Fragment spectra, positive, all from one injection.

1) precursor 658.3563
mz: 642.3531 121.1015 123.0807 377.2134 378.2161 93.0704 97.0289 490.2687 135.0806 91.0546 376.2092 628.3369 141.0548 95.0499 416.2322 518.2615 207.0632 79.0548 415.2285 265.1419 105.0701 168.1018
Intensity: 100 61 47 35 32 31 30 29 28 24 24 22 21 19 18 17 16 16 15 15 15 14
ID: Composition C36H52NO10+; not identified further. Retention 9.7 min.
Peaks: m/z 79.0548 C6H7+; m/z 91.0546 C7H7+; m/z 93.0704 C7H9+; m/z 95.0499 C6H7O+; m/z 97.0289 C5H5O2+; m/z 105.0701 C8H9+; m/z 121.1015 C9H13+; m/z 123.0807 C8H11O+; m/z 135.0806 C9H11O+; m/z 141.0548 C7H9O3+; m/z 168.1018 C9H14NO2+

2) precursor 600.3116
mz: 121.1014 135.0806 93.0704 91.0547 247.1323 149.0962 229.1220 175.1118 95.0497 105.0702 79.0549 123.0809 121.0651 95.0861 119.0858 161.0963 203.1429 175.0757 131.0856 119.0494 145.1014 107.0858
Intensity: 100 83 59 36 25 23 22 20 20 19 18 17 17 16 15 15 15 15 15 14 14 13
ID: By mass alone: 149.0962 C10H13O+, 145.1014 C11H13+, 135.0806 C9H11O+, 131.0856 C10H11+, 123.0809 C8H11O+, 121.1014 C9H13+, 121.0651 C8H9O+, 119.0858 C9H11+, 107.0858 C8H11+, 105.0702 C8H9+, 95.0861 C7H11+, 95.0497 C6H7O+, 93.0704 C7H9+, 91.0547 C7H7+, 79.0549 C6H7+. Possible markers: 91.0547 (benzyl or tropylium). Candidate ion formulas, none certain: C40H42NO4+ (score 0.46, explains 95%). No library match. Retention 9.7 min.

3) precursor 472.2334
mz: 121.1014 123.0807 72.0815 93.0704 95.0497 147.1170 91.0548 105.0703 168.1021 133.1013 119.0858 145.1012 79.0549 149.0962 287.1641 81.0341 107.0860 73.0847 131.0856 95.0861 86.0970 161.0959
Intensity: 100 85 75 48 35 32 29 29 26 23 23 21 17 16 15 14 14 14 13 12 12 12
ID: Tentative composition C26H34NO7+. A better scan would help confirm this. Retention 9.8 min.
Peaks: m/z 72.0815 C4H10N+; m/z 79.0549 C6H7+; m/z 81.0341 C5H5O+; m/z 86.0970 C5H12N+; m/z 91.0548 C7H7+; m/z 93.0704 C7H9+; m/z 95.0497 C6H7O+; m/z 95.0861 C7H11+; m/z 105.0703 C8H9+; m/z 107.0860 C8H11+; m/z 119.0858 C9H11+; m/z 121.1014 C9H13+; m/z 123.0807 C8H11O+; m/z 131.0856 C10H11+; m/z 133.1013 C10H13+; m/z 145.1012 C11H13+; m/z 147.1170 C11H15+; m/z 149.0962 C10H13O+; m/z 161.0959 C11H13O+; m/z 168.1021 C9H14NO2+; m/z 287.1641 C18H23O3+

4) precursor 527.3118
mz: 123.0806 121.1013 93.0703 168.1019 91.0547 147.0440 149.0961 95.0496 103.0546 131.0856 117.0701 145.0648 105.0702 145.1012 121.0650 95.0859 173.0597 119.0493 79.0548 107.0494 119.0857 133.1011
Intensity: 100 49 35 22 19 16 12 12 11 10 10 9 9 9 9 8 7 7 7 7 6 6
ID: Candidate ion formulas, none certain: C30H43N2O6+ (score 0.63, explains 100%). Assuming C30H43N2O6+: peaks explained: 173.0597 C11H9O2+, 168.1019 C9H14NO2+, 149.0961 C10H13O+, 147.0440 C9H7O2+, 145.1012 C11H13+, 145.0648 C10H9O+, 133.1011 C10H13+, 131.0856 C10H11+, 123.0806 C8H11O+, 121.1013 C9H13+, 121.0650 C8H9O+, 119.0857 C9H11+, 119.0493 C8H7O+, 117.0701 C9H9+, 107.0494 C7H7O+, 105.0702 C8H9+, 103.0546 C8H7+, 95.0859 C7H11+, 95.0496 C6H7O+, 93.0703 C7H9+, 91.0547 C7H7+, 79.0548 C6H7+. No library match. Retention 9.8 min.

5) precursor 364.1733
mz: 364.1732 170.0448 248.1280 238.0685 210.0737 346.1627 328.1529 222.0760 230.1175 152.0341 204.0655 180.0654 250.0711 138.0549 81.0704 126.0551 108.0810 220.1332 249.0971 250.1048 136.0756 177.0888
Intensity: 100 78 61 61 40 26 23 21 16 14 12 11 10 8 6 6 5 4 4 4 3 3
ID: Mass differences fit H2O to 346.1627, 2 H2O to 328.1529. By mass alone: 138.0549 C7H8NO2+, 126.0551 C6H8NO2+, 108.0810 C7H10N+, 81.0704 C6H9+. Candidate ion formulas, none certain: C17H27NNaO6+ (score 0.47, explains 92%). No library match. Retention 9.8 min.

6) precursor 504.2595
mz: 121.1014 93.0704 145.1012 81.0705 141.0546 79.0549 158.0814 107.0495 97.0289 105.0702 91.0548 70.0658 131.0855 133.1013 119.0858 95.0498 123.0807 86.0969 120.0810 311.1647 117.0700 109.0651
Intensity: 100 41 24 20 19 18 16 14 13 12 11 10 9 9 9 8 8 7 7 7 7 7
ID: Tentative composition C27H38NO8+. Retention 9.8 min.
Peaks: m/z 70.0658 C4H8N+; m/z 79.0549 C6H7+; m/z 81.0705 C6H9+; m/z 86.0969 C5H12N+; m/z 91.0548 C7H7+; m/z 93.0704 C7H9+; m/z 95.0498 C6H7O+; m/z 97.0289 C5H5O2+; m/z 105.0702 C8H9+; m/z 107.0495 C7H7O+; m/z 109.0651 C7H9O+; m/z 117.0700 C9H9+; m/z 119.0858 C9H11+; m/z 120.0810 C8H10N+; m/z 121.1014 C9H13+; m/z 123.0807 C8H11O+; m/z 131.0855 C10H11+; m/z 133.1013 C10H13+; m/z 141.0546 C7H9O3+; m/z 145.1012 C11H13+; m/z 158.0814 C7H12NO3+; m/z 311.1647 C20H23O3+

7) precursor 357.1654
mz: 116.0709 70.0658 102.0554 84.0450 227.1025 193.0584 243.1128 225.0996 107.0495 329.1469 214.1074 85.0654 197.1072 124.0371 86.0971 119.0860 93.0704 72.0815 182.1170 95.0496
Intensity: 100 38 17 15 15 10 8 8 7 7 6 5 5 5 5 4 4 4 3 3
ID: C16H25N2O7+; most likely C16H24N2O7 as [M+H]+. No structure assigned. Likely class: Carboxylic acids and derivatives. Retention 9.8 min.
Structure candidates for C16H24N2O7 [M+H]+, most likely first: CCC(C)C(NC(=O)C1OC1C(=O)OC)C(=O)N1CCCC1C(=O)O (0.15); not listed (0.85)
Peaks: m/z 70.0658 C4H8N+; m/z 84.0450 C4H6NO+; m/z 85.0654 C5H9O+; m/z 86.0971 C5H12N+; m/z 102.0554 C4H8NO2+; m/z 107.0495 C7H7O+; m/z 116.0709 C5H10NO2+; m/z 119.0860 C9H11+; m/z 197.1072 C13H13N2+; m/z 214.1074 C10H16NO4+; m/z 227.1025 C10H15N2O4+; m/z 243.1128 C14H15N2O2+

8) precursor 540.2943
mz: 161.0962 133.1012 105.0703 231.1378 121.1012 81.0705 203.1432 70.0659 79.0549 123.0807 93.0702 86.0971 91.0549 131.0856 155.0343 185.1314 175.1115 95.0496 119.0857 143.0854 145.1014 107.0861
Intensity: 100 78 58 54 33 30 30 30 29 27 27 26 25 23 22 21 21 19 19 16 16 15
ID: By mass alone: 155.0343 C7H7O4+, 145.1014 C11H13+, 143.0854 C11H11+, 133.1012 C10H13+, 131.0856 C10H11+, 123.0807 C8H11O+, 121.1012 C9H13+, 119.0857 C9H11+, 107.0861 C8H11+, 105.0703 C8H9+, 95.0496 C6H7O+, 93.0702 C7H9+, 91.0549 C7H7+, 86.0971 C5H12N+, 81.0705 C6H9+, 79.0549 C6H7+. Possible markers: 91.0549 (benzyl or tropylium), 86.0971 (leucine or isoleucine immonium). Candidate ion formulas, none certain: C24H47NO10P+ (score 0.21, explains 91%); C31H42NO7+ (score 0.14, explains 91%). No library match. Retention 9.8 min.

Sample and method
Sample origin: Streptomyces cattleya
Instrument: Q Exactive
Sample metadata: extract: PBS; genotype: wild type; medium: R5A
Dataset: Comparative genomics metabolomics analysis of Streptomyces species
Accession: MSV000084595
